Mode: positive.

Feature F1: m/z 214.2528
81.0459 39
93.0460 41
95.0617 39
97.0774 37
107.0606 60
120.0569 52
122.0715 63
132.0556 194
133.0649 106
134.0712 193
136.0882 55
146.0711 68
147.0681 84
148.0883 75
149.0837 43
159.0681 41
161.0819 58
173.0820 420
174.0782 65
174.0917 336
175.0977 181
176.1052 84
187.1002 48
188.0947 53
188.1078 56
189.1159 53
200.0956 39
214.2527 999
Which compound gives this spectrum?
Best ion formula, uncertain: C14H32N+. Much of the strong signal is not assigned to this ion. tR 7.6 min.

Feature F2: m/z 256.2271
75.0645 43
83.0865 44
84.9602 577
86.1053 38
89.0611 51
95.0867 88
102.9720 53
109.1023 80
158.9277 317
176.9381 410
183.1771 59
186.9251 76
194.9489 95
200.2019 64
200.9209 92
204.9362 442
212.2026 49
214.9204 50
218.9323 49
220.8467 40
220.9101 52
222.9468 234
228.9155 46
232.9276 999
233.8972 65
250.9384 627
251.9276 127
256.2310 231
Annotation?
The ion is C15H30NO2+. This scan alone may not settle the call. Much of the strong signal is not assigned to this ion. tR 8.1 min.

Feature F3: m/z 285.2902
224.9017 53
240.2316 999 C15H30NO+ loss of C2H7N
241.2388 269
253.0893 47
285.2906 575 precursor
What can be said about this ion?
Likely formula C17H36N2O ([M+H]+, ion C17H37N2O+). tR 9.0 min.
Chance of each structure for C17H36N2O [M+H]+: N-[3-(Dimethylamino)propyl]dodecanamide, CCCCCCCCCCCC(=O)NCCCN(C)C 0.30 | N-[2-(dimethylamino)ethyl]tridecanamide, CCCCCCCCCCCCC(=O)NCCN(C)C 0.22 | N-[3-(ethylamino)propyl]dodecanamide, CCCCCCCCCCCC(=O)NCCCNCC 0.07 | other 0.41

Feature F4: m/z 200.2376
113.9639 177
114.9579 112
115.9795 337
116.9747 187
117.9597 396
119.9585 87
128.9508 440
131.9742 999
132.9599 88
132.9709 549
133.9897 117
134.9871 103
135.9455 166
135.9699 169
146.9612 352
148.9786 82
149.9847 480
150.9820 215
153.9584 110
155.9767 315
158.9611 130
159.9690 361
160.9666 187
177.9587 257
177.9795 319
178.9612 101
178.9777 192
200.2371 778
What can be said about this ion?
Best ion formula, uncertain: C13H30N+. The call may need more than this one scan. Much of the strong signal is not assigned to this ion. tR 7.8 min.

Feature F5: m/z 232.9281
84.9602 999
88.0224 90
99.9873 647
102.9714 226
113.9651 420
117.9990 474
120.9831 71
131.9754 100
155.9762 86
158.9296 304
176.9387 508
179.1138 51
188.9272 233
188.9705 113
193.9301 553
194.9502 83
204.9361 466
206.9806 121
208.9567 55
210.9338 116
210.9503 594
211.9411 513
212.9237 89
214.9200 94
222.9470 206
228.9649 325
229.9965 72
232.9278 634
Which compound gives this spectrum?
Reads as inorganic or metal-containing ion. tR 8.0 min.

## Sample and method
Listed for the study as a whole: Homo sapiens, environmental samples
Acquired on: Orbitrap (Q-Exactive)
Preparation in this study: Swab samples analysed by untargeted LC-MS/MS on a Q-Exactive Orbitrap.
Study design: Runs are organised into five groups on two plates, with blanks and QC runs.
Material: swab
